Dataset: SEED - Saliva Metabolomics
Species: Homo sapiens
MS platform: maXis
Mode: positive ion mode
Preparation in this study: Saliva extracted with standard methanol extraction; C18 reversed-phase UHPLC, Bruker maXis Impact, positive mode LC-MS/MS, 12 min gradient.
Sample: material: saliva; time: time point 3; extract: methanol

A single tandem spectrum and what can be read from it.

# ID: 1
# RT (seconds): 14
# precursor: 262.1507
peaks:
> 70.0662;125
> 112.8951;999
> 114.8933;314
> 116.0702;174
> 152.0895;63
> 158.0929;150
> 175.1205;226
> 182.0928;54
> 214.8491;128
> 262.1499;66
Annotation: By mass alone: 116.0702 C5H10NO2+. No confident formula. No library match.
